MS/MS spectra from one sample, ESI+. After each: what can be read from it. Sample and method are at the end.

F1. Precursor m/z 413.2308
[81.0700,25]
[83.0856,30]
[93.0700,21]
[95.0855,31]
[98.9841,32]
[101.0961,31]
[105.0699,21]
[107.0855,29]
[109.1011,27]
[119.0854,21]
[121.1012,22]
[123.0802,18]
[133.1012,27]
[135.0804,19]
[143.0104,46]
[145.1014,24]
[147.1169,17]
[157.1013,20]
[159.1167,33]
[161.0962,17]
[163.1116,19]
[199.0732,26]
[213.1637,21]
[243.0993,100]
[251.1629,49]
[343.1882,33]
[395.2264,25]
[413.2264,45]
Ion C18H38O8P+, likely [M+H]+ of C18H37O8P; structure open. Confidence 0.85. Eluted at 9.4 min.
Peak assignments: 81.0700 C6H9+ | 83.0856 C6H11+ | 93.0700 C7H9+ | 95.0855 C7H11+ | 98.9841 H4O4P+ | 101.0961 C6H13O+ | 105.0699 C8H9+ | 107.0855 C8H11+ | 109.1011 C8H13+ | 119.0854 C9H11+ | 123.0802 C8H11O+ | 133.1012 C10H13+ | 135.0804 C9H11O+ | 143.0104 C2H8O5P+ | 145.1014 C11H13+ | 147.1169 C11H15+ | 157.1013 C12H13+ | 159.1167 C12H15+ | 161.0962 C11H13O+ | 163.1116 C11H15O+ | 199.0732 C6H16O5P+ | 213.1637 C16H21+ | 243.0993 C8H20O6P+ | 343.1882 C14H32O7P+ | 413.2264 C18H38O8P+ (precursor)

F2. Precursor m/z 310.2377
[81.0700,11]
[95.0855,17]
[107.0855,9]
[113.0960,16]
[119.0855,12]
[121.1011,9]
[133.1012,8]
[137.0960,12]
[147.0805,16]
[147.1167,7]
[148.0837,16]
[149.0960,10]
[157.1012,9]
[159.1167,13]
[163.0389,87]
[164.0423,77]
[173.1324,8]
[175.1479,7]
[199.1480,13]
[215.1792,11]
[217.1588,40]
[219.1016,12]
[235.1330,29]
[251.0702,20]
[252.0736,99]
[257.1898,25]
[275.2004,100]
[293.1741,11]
Ion C18H32NO3+, likely [M+NH4]+ of C18H28O3; structure open. Eluted at 9.2 min.

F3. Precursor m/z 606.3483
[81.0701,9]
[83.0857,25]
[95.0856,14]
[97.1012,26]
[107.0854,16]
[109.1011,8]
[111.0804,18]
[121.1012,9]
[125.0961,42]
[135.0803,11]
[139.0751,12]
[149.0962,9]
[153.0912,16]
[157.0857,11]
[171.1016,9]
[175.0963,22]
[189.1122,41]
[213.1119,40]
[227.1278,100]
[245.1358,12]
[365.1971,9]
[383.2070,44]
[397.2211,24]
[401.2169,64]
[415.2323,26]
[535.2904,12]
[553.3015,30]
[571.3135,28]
Best ion formula, uncertain: C29H52NO12+. Eluted at 9.4 min.
Peak assignments: 81.0701 C6H9+ | 83.0857 C6H11+ | 95.0856 C7H11+ | 97.1012 C7H13+ | 107.0854 C8H11+ | 109.1011 C8H13+ | 111.0804 C7H11O+ | 125.0961 C8H13O+ | 135.0803 C9H11O+ | 139.0751 C8H11O2+ | 149.0962 C10H13O+ | 153.0912 C9H13O2+ | 157.0857 C8H13O3+ | 171.1016 C9H15O3+ | 175.0963 C8H15O4+ | 189.1122 C9H17O4+ | 213.1119 C11H17O4+ | 227.1278 C12H19O4+ | 383.2070 C20H31O7+ | 397.2211 C21H33O7+ | 401.2169 C20H33O8+ | 415.2323 C21H35O8+ | 535.2904 C29H43O9+ | 553.3015 C29H45O10+

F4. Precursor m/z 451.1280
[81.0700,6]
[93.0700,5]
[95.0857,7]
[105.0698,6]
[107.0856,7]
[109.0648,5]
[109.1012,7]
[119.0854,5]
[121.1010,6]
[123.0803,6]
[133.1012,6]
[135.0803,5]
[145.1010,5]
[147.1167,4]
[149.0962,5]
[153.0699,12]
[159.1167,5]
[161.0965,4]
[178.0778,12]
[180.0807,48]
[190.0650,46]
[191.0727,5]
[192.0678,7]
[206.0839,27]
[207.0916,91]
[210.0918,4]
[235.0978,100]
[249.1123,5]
Best ion formula, uncertain: C22H20ClN6O3+. Confidence 0.56. Eluted at 9.2 min.
Peak assignments: 81.0700 C6H9+ | 93.0700 C7H9+ | 95.0857 C7H11+ | 105.0698 C8H9+ | 107.0856 C8H11+ | 109.0648 C7H9O+ | 109.1012 C8H13+ | 119.0854 C9H11+ | 123.0803 C8H11O+ | 133.1012 C10H13+ | 135.0803 C9H11O+ | 145.1010 C11H13+ | 147.1167 C11H15+ | 149.0962 C10H13O+ | 153.0699 C12H9+ | 159.1167 C12H15+ | 161.0965 C11H13O+ | 178.0778 C14H10+• | 180.0807 C13H10N+ | 190.0650 C14H8N+ | 206.0839 C14H10N2+• | 207.0916 C14H11N2+ | 210.0918 C14H12NO+ | 235.0978 C14H11N4+

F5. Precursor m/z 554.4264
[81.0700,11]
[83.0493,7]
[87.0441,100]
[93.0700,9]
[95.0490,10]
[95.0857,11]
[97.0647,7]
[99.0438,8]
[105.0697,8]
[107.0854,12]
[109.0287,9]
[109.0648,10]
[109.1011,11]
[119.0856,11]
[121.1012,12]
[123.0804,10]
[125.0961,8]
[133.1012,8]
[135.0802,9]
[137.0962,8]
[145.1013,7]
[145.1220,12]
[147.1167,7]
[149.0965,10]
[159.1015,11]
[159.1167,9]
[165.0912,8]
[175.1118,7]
Best ion formula, uncertain: C28H60NO9+. The call may need more than this one scan. Confidence 0.62. Eluted at 9.2 min.
Structure candidates for C28H56O9 [M+NH4]+, most likely first: CCCCCCCCCCOCCOCCOCCOCCOCCOCCOCC(=O)OC(C)(C)C, p=0.07 | CCCCCCCCCCCCCCOCCOCCOCCOCCOCCOCCOCC(=O)O, p=0.03 | CCCCCCCCCCCCCCOC(=O)COCCOCCOCCOCCOCCOCCO (in silico), p=0.03 | something else, p=0.87
Peak assignments: 81.0700 C6H9+ | 83.0493 C5H7O+ | 87.0441 C4H7O2+ | 93.0700 C7H9+ | 95.0490 C6H7O+ | 95.0857 C7H11+ | 97.0647 C6H9O+ | 99.0438 C5H7O2+ | 105.0697 C8H9+ | 107.0854 C8H11+ | 109.0287 C6H5O2+ | 109.0648 C7H9O+ | 109.1011 C8H13+ | 119.0856 C9H11+ | 123.0804 C8H11O+ | 125.0961 C8H13O+ | 133.1012 C10H13+ | 135.0802 C9H11O+ | 137.0962 C9H13O+ | 145.1013 C11H13+ | 145.1220 C8H17O2+ | 147.1167 C11H15+ | 149.0965 C10H13O+ | 159.1015 C8H15O3+ | 159.1167 C12H15+ | 165.0912 C10H13O2+ | 175.1118 C12H15O+

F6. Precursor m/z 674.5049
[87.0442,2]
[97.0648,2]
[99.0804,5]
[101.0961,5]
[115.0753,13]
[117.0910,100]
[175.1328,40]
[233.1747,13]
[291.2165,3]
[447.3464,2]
[M+NH4]+ of C33H68O12, probably PPG (11), CC(O)COC(C)COC(C)COC(C)COC(C)COC(C)COC(C)COC(C)COC(C)COC(C)COC(C)CO. Class: Organooxygen compounds. Confidence 0.71. Eluted at 9.5 min.
Structure candidates for C33H68O12 [M+NH4]+, most likely first: PPG (11), CC(O)COC(C)COC(C)COC(C)COC(C)COC(C)COC(C)COC(C)COC(C)COC(C)COC(C)CO, p=0.71 | something else, p=0.29
Peak assignments: 99.0804 C6H11O+ | 101.0961 C6H13O+ | 115.0753 C6H11O2+ | 117.0910 C6H13O2+ | 175.1328 C9H19O3+ | 233.1747 C12H25O4+

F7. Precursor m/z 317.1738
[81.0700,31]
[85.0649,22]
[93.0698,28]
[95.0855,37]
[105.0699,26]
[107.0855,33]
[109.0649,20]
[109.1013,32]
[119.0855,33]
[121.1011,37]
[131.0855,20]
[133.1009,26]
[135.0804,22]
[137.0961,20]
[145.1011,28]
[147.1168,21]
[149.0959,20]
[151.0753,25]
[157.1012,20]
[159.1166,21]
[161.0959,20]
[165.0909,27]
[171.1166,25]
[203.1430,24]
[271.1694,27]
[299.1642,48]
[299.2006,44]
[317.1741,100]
Best ion formula, uncertain: C19H25O4+. Confidence 0.77. Eluted at 9.2 min.
Peak assignments: 81.0700 C6H9+ | 85.0649 C5H9O+ | 93.0698 C7H9+ | 95.0855 C7H11+ | 105.0699 C8H9+ | 107.0855 C8H11+ | 109.0649 C7H9O+ | 109.1013 C8H13+ | 119.0855 C9H11+ | 131.0855 C10H11+ | 133.1009 C10H13+ | 135.0804 C9H11O+ | 137.0961 C9H13O+ | 145.1011 C11H13+ | 147.1168 C11H15+ | 149.0959 C10H13O+ | 151.0753 C9H11O2+ | 157.1012 C12H13+ | 159.1166 C12H15+ | 161.0959 C11H13O+ | 165.0909 C10H13O2+ | 171.1166 C13H15+ | 203.1430 C14H19O+ | 271.1694 C18H23O2+ | 299.1642 C19H23O3+ | 317.1741 C19H25O4+ (precursor)

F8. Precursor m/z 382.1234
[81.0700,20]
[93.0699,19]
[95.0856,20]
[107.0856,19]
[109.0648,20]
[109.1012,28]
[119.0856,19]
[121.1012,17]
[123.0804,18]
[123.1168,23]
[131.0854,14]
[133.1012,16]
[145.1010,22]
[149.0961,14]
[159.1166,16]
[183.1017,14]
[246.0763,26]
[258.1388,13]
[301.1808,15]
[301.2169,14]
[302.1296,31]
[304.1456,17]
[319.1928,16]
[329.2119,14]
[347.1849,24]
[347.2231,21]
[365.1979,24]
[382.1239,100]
Tentatively COC(=O)c1c(-c2ccc(F)cc2)nc(N(C)S(C)(=O)=O)nc1C(C)C or a related isomer (C17H20FN3O4S, [M+H]+). This scan alone may not settle the call. Confidence 0.51. Eluted at 9.3 min.
Structure candidates for C17H20FN3O4S [M+H]+, most likely first: COC(=O)c1c(-c2ccc(F)cc2)nc(N(C)S(C)(=O)=O)nc1C(C)C, p=0.26 | something else, p=0.74
Peak assignments: 81.0700 C6H9+ | 93.0699 C7H9+ | 95.0856 C7H11+ | 107.0856 C8H11+ | 109.0648 C7H9O+ | 109.1012 C8H13+ | 119.0856 C9H11+ | 123.0804 C8H11O+ | 123.1168 C9H15+ | 131.0854 C10H11+ | 133.1012 C10H13+ | 145.1010 C11H13+ | 149.0961 C10H13O+ | 159.1166 C12H15+ | 246.0763 C13H12NO4+ | 302.1296 C16H17FN3O2+ | 304.1456 C16H19FN3O2+ | 382.1239 C17H21FN3O4S+ (precursor)

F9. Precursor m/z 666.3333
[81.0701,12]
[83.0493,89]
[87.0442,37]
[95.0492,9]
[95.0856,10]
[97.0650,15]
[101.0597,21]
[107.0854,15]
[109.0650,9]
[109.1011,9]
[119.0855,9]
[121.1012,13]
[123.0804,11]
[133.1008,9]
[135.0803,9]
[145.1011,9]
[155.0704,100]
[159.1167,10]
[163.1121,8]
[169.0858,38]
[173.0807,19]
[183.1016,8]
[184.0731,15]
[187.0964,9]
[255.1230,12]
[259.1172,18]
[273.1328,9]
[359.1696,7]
Ion C30H52NO15+, likely [M+NH4]+ of C30H48O15; structure open. This scan alone may not settle the call. Confidence 0.92. Eluted at 9.6 min.
Peak assignments: 81.0701 C6H9+ | 83.0493 C5H7O+ | 87.0442 C4H7O2+ | 95.0492 C6H7O+ | 95.0856 C7H11+ | 97.0650 C6H9O+ | 101.0597 C5H9O2+ | 107.0854 C8H11+ | 109.0650 C7H9O+ | 109.1011 C8H13+ | 119.0855 C9H11+ | 123.0804 C8H11O+ | 133.1008 C10H13+ | 135.0803 C9H11O+ | 145.1011 C11H13+ | 155.0704 C8H11O3+ | 159.1167 C12H15+ | 163.1121 C11H15O+ | 169.0858 C9H13O3+ | 173.0807 C8H13O4+ | 183.1016 C10H15O3+ | 184.0731 C9H12O4+• | 187.0964 C9H15O4+ | 255.1230 C13H19O5+ | 259.1172 C12H19O6+ | 273.1328 C13H21O6+ | 359.1696 C17H27O8+

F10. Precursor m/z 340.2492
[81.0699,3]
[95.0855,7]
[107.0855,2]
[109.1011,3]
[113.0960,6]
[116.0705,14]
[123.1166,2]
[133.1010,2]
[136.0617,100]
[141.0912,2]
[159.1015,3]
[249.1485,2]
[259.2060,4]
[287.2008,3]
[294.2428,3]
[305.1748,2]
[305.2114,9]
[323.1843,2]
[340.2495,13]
Best ion formula, uncertain: C19H34NO4+. This scan alone may not settle the call. Eluted at 9.6 min.

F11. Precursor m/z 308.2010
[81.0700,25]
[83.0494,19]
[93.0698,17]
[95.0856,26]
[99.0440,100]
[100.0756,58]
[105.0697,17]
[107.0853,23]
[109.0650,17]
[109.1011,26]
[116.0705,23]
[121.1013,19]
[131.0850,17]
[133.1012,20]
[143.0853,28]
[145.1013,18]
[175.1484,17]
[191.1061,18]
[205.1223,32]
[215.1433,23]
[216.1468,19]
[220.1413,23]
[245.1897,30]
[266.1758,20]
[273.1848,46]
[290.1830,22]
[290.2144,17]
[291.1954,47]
Best ion formula, uncertain: C21H26NO+. This scan alone may not settle the call. Confidence 0.75. Eluted at 9.6 min.
Peak assignments: 81.0700 C6H9+ | 83.0494 C5H7O+ | 93.0698 C7H9+ | 95.0856 C7H11+ | 100.0756 C5H10NO+ | 105.0697 C8H9+ | 107.0853 C8H11+ | 109.0650 C7H9O+ | 109.1011 C8H13+ | 131.0850 C10H11+ | 133.1012 C10H13+ | 143.0853 C11H11+ | 145.1013 C11H13+ | 175.1484 C13H19+ | 215.1433 C15H19O+

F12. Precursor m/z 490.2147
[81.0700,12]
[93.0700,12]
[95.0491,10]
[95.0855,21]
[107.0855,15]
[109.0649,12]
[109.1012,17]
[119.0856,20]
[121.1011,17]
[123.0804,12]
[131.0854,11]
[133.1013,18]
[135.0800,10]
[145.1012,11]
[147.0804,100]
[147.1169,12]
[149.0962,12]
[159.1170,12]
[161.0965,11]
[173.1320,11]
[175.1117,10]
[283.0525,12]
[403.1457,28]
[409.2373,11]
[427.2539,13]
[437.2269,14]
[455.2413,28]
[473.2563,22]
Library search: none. Formula: undetermined. Low-mass fragments fit 173.1320 C13H17+, 159.1170 C12H15+, 149.0962 C10H13O+, 147.1169 C11H15+, 145.1012 C11H13+, 135.0800 C9H11O+, 133.1013 C10H13+, 131.0854 C10H11+, 123.0804 C8H11O+, 119.0856 C9H11+, 109.1012 C8H13+, 109.0649 C7H9O+, 107.0855 C8H11+, 95.0855 C7H11+, 95.0491 C6H7O+, 93.0700 C7H9+, 81.0700 C6H9+. Eluted at 9.5 min.

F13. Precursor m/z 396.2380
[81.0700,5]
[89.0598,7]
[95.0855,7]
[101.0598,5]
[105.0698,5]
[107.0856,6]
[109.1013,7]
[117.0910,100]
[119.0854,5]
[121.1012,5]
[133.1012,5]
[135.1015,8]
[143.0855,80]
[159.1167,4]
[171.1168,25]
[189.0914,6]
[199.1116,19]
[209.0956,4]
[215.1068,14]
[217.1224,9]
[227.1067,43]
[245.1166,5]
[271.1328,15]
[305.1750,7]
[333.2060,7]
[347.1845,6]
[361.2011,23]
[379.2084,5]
Ion C21H34NO6+, likely [M+NH4]+ of C21H30O6; structure open. Confidence 0.82. Eluted at 9.4 min.
Peak assignments: 81.0700 C6H9+ | 95.0855 C7H11+ | 101.0598 C5H9O2+ | 105.0698 C8H9+ | 107.0856 C8H11+ | 109.1013 C8H13+ | 117.0910 C6H13O2+ | 119.0854 C9H11+ | 133.1012 C10H13+ | 135.1015 C6H15O3+ | 143.0855 C11H11+ | 159.1167 C12H15+ | 171.1168 C13H15+ | 189.0914 C12H13O2+ | 199.1116 C14H15O+ | 209.0956 C15H13O+ | 215.1068 C14H15O2+ | 217.1224 C14H17O2+ | 305.1750 C18H25O4+ | 333.2060 C20H29O4+ | 347.1845 C20H27O5+ | 361.2011 C21H29O5+

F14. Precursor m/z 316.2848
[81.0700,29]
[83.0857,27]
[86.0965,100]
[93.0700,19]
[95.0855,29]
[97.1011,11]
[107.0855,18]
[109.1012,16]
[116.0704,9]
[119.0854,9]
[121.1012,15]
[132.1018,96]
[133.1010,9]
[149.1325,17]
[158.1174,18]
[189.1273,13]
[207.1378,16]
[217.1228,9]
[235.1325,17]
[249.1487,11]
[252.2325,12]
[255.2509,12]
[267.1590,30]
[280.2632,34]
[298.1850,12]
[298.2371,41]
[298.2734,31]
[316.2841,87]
Ion C18H38NO3+, likely [M+H]+ of C18H37NO3; structure open. Confidence 0.84. Eluted at 9.5 min.
Peak assignments: 81.0700 C6H9+ | 83.0857 C6H11+ | 86.0965 C5H12N+ | 93.0700 C7H9+ | 95.0855 C7H11+ | 97.1011 C7H13+ | 107.0855 C8H11+ | 109.1012 C8H13+ | 116.0704 C5H10NO2+ | 119.0854 C9H11+ | 132.1018 C6H14NO2+ | 133.1010 C10H13+ | 149.1325 C11H17+ | 158.1174 C8H16NO2+ | 252.2325 C16H30NO+ | 280.2632 C18H34NO+ | 298.2734 C18H36NO2+ | 316.2841 C18H38NO3+ (precursor)

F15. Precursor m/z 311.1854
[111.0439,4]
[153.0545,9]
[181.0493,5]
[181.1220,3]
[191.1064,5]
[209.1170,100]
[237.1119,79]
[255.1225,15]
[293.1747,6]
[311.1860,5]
Ion C17H27O5+, likely [M+H]+ of C17H26O5; structure open. Confidence 0.83. Eluted at 9.3 min.
Peak assignments: 111.0439 C6H7O2+ | 153.0545 C8H9O3+ | 181.0493 C9H9O4+ | 191.1064 C12H15O2+ | 209.1170 C12H17O3+ | 237.1119 C13H17O4+ | 255.1225 C13H19O5+ | 293.1747 C17H25O4+ | 311.1860 C17H27O5+ (precursor)

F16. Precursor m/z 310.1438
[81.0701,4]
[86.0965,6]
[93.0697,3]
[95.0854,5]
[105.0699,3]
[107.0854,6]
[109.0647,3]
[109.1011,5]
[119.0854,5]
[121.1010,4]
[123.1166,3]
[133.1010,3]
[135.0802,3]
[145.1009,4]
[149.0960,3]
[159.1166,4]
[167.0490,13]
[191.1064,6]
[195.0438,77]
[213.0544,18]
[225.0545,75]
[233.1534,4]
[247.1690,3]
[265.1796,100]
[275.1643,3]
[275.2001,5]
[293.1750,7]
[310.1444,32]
Best ion formula, uncertain: C19H20NO3+. Confidence 0.51. Eluted at 9.5 min.
Peak assignments: 86.0965 C5H12N+ | 95.0854 C7H11+ | 107.0854 C8H11+ | 109.1011 C8H13+ | 119.0854 C9H11+ | 167.0490 C12H7O+ | 191.1064 C12H15O2+ | 195.0438 C13H7O2+ | 213.0544 C13H9O3+ | 225.0545 C14H9O3+ | 310.1444 C19H20NO3+ (precursor)

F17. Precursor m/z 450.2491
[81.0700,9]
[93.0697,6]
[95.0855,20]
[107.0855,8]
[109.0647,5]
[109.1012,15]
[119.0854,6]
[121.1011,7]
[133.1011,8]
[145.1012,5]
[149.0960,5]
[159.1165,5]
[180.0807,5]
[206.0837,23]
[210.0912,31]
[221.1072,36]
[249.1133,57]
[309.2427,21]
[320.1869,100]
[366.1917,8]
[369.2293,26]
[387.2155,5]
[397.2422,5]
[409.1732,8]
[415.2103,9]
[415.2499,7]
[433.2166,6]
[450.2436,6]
Ion C25H32N5O3+, likely [M+H]+ of C25H31N5O3; structure open. Confidence 0.70. Eluted at 9.6 min.
Structure candidates for C25H31N5O3 [M+H]+, most likely first: CCCCC(=O)N(Cc1ccc(-c2ccccc2-c2nnnn2C)cc1)C(C(=O)O)C(C)C, p=0.30 | CCCCC(=O)N(Cc1ccc(-c2ccccc2-c2nnn(C)n2)cc1)C(C(=O)O)C(C)C, p=0.10 | something else, p=0.60
Peak assignments: 81.0700 C6H9+ | 93.0697 C7H9+ | 95.0855 C7H11+ | 107.0855 C8H11+ | 109.0647 C7H9O+ | 109.1012 C8H13+ | 119.0854 C9H11+ | 133.1011 C10H13+ | 145.1012 C11H13+ | 149.0960 C10H13O+ | 159.1165 C12H15+ | 180.0807 C13H10N+ | 206.0837 C14H10N2+• | 210.0912 C14H12NO+ | 221.1072 C15H13N2+ | 249.1133 C15H13N4+ | 320.1869 C19H22N5+ | 366.1917 C20H24N5O2+

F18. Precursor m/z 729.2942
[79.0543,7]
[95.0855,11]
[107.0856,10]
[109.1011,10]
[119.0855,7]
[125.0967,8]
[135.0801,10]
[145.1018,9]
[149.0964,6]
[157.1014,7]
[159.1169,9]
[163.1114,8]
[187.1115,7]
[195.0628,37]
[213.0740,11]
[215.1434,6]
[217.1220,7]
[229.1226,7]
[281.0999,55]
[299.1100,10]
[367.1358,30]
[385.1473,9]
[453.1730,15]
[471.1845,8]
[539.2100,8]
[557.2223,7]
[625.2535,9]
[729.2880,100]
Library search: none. Formula: undetermined. Low-mass fragments fit 163.1114 C11H15O+, 159.1169 C12H15+, 157.1014 C12H13+, 149.0964 C10H13O+, 135.0801 C9H11O+, 119.0855 C9H11+, 109.1011 C8H13+, 107.0856 C8H11+, 95.0855 C7H11+, 79.0543 C6H7+. Eluted at 9.4 min.

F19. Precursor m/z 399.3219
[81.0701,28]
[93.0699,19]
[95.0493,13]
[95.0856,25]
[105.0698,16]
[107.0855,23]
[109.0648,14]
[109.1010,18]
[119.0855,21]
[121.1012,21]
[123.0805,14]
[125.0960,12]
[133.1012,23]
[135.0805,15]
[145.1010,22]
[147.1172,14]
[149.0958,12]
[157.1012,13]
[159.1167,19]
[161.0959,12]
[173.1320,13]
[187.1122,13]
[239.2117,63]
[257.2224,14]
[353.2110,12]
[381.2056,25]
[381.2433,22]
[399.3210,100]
Best ion formula, uncertain: C22H43N2O4+. The call may need more than this one scan. Confidence 0.58. Eluted at 9.6 min.
Peak assignments: 81.0701 C6H9+ | 93.0699 C7H9+ | 95.0493 C6H7O+ | 95.0856 C7H11+ | 105.0698 C8H9+ | 107.0855 C8H11+ | 109.0648 C7H9O+ | 109.1010 C8H13+ | 119.0855 C9H11+ | 123.0805 C8H11O+ | 125.0960 C8H13O+ | 133.1012 C10H13+ | 135.0805 C9H11O+ | 145.1010 C11H13+ | 147.1172 C11H15+ | 149.0958 C10H13O+ | 157.1012 C12H13+ | 159.1167 C12H15+ | 161.0959 C11H13O+ | 173.1320 C13H17+ | 187.1122 C13H15O+ | 239.2117 C14H27N2O+ | 257.2224 C14H29N2O2+ | 399.3210 C22H43N2O4+ (precursor)

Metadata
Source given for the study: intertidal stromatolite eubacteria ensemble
MS platform: Q Exactive
Setting: stromatolite barrage pool
Site: S2
Method: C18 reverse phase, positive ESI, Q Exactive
Material: pool water (dissolved organic matter)
Title: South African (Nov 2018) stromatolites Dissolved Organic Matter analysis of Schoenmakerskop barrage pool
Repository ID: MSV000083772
